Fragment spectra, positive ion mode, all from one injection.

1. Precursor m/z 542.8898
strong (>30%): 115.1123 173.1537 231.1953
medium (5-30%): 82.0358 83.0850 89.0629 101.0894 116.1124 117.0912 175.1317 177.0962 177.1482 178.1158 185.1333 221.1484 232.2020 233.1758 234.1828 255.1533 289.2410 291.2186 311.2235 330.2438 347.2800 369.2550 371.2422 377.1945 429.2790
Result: Fragments with one fitting formula: 115.1123 C7H15O+, 83.0850 C6H11+. Formula: undetermined. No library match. Retention 8.1 min.

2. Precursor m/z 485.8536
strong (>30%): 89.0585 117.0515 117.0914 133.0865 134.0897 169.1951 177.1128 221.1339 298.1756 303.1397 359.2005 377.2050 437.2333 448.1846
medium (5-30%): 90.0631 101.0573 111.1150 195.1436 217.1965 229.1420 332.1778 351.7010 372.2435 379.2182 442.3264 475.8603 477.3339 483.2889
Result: Fragments with one fitting formula: 169.1951 C12H25+, 133.0865 C6H13O3+, 89.0585 C4H9O2+. Formula: undetermined. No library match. Retention 8.2 min.

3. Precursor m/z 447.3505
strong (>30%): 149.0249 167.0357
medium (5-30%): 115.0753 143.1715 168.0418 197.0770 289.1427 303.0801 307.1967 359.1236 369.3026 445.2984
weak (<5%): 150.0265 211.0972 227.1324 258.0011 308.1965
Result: Ion formula probably C28H47O4+. A better scan would help confirm this. Some main peaks are unassigned, so the spectrum may be mixed. Retention 9.0 min.

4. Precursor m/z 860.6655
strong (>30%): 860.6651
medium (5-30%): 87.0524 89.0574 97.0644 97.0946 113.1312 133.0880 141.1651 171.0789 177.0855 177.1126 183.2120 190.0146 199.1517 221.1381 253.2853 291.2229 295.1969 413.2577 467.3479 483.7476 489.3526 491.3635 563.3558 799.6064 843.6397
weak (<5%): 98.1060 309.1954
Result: Precursor loses NH3 to 843.6397. Fragments with one fitting formula: 113.1312 C8H17+. Formula: undetermined. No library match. Retention 8.2 min.

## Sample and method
Species: Homo sapiens
MS platform: maXis
Study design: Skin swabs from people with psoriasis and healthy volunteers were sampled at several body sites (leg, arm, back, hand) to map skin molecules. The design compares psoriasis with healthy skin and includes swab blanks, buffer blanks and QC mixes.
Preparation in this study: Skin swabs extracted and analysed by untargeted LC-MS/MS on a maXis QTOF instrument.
Material: skin swab
Clinical group: healthy
Title: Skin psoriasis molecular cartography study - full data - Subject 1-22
